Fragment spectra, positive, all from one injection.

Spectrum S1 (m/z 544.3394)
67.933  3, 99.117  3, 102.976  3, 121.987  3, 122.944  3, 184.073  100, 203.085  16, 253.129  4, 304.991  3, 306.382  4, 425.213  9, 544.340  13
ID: Tentative composition C28H51NO7P+. Class: Glycerophospholipids. Observed at 238 s. Energy setting: 23.
Fragment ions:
- m/z 544.340 C28H51NO7P+ (precursor)
- m/z 203.085 C16H11+
- m/z 184.073 C5H15NO4P+

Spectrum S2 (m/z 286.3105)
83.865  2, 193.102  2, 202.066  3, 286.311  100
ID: Tentative composition C18H40NO+. Observed at 231 s. Energy setting: 23.

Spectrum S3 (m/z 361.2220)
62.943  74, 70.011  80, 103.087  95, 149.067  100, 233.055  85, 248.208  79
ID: Tentative composition C18H33O7+. A better scan would help confirm this. Some main peaks are unassigned, so the spectrum may be mixed. Observed at 236 s. Energy setting: 23.

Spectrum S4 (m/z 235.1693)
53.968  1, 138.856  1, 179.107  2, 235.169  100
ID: Tentative composition C15H23O2+. Observed at 229 s. Energy setting: 23.

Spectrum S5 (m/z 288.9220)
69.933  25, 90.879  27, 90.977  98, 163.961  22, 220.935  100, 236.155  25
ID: Reads as inorganic or metal-containing ion. Observed at 229 s. Energy setting: 23.

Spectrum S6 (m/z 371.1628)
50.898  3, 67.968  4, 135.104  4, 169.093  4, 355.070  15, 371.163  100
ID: Reads as siloxane background ion. A better scan would help confirm this. Observed at 237 s. Energy setting: 23.

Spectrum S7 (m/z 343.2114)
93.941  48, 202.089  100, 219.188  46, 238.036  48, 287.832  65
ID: Tentative composition C18H31O6+. Another ion of the same compound would help confirm this. Some main peaks are unassigned, so the spectrum may be mixed. Observed at 238 s. Energy setting: 23.

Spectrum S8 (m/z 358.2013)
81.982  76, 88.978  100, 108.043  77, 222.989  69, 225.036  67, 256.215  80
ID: Tentative composition C21H28NO4+. A better scan would help confirm this. Some main peaks are unassigned, so the spectrum may be mixed. Observed at 229 s. Energy setting: 23.

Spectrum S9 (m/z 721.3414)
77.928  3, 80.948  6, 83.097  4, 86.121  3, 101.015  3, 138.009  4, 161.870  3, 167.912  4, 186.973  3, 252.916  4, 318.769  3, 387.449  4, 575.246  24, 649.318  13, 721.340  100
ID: Tentative composition C35H54NaO14+. A better scan would help confirm this. Observed at 233 s. Energy setting: 23.
Fragment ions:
- m/z 721.340 C35H54NaO14+ (precursor)
- m/z 649.318 C32H50NaO12+ (loss of C3H4O2)
- m/z 575.246 C28H40NaO11+ (loss of C7H14O3)

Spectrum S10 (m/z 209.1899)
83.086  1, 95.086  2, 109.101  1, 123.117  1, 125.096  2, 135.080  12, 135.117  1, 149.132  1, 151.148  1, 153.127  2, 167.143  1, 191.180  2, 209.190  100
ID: Ion formula C14H25O+; adduct and structure open. Observed at 235 s. Energy setting: 23.

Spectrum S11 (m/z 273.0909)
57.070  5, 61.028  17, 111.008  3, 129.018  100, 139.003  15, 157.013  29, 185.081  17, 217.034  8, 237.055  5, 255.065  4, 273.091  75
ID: Tentative composition C19H13O2+. A better scan would help confirm this. Some main peaks are unassigned, so the spectrum may be mixed. The spectrum may be mixed. Observed at 238 s. Energy setting: 23.

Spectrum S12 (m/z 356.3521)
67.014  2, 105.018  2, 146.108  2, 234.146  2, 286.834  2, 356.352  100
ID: Tentative composition C22H46NO2+. Observed at 236 s. Energy setting: 23.

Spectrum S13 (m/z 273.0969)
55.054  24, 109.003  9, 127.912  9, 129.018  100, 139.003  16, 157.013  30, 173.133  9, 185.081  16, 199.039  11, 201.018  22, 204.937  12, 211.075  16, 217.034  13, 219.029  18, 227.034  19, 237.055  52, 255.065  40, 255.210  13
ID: No confident formula. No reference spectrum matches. The spectrum may be mixed. Observed at 229 s. Energy setting: 23.

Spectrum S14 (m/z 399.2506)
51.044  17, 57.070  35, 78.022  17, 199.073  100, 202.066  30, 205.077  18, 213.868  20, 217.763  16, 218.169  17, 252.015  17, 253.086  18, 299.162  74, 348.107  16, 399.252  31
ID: [M+H]+ of C18H39O7P; a weak lead is Tri(butoxyethyl)phosphate, CCCCOCCOP(=O)(OCCOCCCC)OCCOCCCC or something close to it. Class: Organic phosphoric acids and derivatives. The spectrum may be mixed. Observed at 233 s. Energy setting: 23.
Candidates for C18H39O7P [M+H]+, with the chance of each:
- Tri(butoxyethyl)phosphate, CCCCOCCOP(=O)(OCCOCCCC)OCCOCCCC 53%
- tris[1-(2-methylpropoxy)ethyl] phosphate, CC(C)COC(C)OP(=O)(OC(C)OCC(C)C)OC(C)OCC(C)C 9%
- tris(1-ethoxybutyl) phosphate, CCCC(OCC)OP(=O)(OC(CCC)OCC)OC(CCC)OCC 4%
- not listed 34%
Fragment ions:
- m/z 399.252 C18H40O7P+ (precursor)
- m/z 299.162 C12H28O6P+ (loss of C6H12O)
- m/z 199.073 C6H16O5P+
- m/z 57.070 C4H9+

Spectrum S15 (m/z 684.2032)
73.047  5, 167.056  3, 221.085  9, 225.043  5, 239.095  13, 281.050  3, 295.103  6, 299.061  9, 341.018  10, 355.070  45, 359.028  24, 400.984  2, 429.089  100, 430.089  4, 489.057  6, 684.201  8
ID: Reads as siloxane background ion. Observed at 230 s. Energy setting: 23.

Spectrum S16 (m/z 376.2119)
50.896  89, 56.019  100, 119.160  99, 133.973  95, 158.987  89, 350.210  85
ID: Tentative composition C21H30NO5+. A better scan would help confirm this. Observed at 237 s. Energy setting: 23.

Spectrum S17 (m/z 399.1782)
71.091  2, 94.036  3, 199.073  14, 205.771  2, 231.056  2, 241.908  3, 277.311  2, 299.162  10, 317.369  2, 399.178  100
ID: Tentative composition C21H28NaO6+. A better scan would help confirm this. The spectrum may be mixed. Observed at 235 s. Energy setting: 23.
Fragment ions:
- m/z 399.178 C21H28NaO6+ (precursor)
- m/z 299.162 C17H24NaO3+ (loss of C4H4O3)
- m/z 199.073 C11H12NaO2+

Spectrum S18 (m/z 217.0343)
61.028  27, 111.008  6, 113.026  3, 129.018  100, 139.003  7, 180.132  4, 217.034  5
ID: Likely formula C8H8O7 ([M+H]+, ion C8H9O7+). Class: Carboxylic acids and derivatives. Observed at 231 s. Energy setting: 23.
Candidates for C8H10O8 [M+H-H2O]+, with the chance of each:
- Citric acid acetate, CC(=O)OC(CC(=O)O)(CC(=O)O)C(=O)O 10%
- Acetyl citrate, CC(=O)OC(=O)CC(O)(CC(=O)O)C(=O)O 9%
- 3-acetyloxycarbonyl-3-hydroxypentanedioic acid, CC(=O)OC(=O)C(O)(CC(=O)O)CC(=O)O 4%
- not listed 77%
Fragment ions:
- m/z 217.034 C8H9O7+ (precursor)
- m/z 129.018 C5H5O4+ (loss of C3H4O3)
- m/z 111.008 C5H3O3+ (loss of C3H6O4)
- m/z 61.028 C2H5O2+ (loss of C6H4O5)

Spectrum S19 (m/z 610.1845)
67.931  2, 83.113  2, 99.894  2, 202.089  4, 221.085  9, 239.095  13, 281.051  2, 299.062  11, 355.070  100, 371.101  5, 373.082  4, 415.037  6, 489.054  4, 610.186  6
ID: Reads as siloxane background ion. Observed at 229 s. Energy setting: 23.

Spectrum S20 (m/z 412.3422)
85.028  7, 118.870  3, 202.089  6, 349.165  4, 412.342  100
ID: Tentative composition C24H46NO4+. Observed at 238 s. Energy setting: 23.

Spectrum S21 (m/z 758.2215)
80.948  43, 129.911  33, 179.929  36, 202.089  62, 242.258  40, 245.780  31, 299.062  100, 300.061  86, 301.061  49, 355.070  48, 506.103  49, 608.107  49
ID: Reads as siloxane background ion. A better scan would help confirm this. Observed at 238 s. Energy setting: 23.

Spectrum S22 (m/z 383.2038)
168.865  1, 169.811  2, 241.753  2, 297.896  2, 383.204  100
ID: Tentative composition C18H32NaO7+. Another ion of the same compound would help confirm this. Observed at 234 s. Energy setting: 23.

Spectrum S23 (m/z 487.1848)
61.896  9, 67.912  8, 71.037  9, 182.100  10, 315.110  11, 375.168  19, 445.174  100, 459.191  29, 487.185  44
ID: Losses from the precursor: CO to 459.191, C2H2O to 445.174. No confident formula. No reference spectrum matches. Observed at 234 s. Energy setting: 23.

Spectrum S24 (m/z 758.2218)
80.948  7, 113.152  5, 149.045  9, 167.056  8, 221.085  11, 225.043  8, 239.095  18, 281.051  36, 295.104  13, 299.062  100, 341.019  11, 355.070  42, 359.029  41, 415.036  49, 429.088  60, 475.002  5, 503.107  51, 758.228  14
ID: No confident formula. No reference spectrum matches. Observed at 237 s. Energy setting: 23.

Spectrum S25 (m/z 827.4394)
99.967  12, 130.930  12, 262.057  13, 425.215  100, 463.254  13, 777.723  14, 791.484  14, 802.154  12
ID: Tentative composition C40H68NaO16+. Observed at 232 s. Energy setting: 23.
Fragment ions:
- m/z 463.254 C22H39O10+
- m/z 425.215 C20H34NaO8+

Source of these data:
Sample origin: Homo sapiens
Instrument: Thermo Orbitrap Exploris 240
Preparation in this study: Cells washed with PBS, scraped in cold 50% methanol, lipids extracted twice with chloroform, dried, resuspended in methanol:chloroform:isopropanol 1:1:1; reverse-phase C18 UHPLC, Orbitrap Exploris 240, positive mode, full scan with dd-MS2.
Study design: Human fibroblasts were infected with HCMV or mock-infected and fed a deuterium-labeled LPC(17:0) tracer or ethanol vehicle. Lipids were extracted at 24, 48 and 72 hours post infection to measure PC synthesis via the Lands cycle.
Time: 72 hours post infection
Strain: HFF-hTERT fibroblasts
Material: cultured fibroblast cells
Treatment: HCMV infection (TB40/E-GFP)
Data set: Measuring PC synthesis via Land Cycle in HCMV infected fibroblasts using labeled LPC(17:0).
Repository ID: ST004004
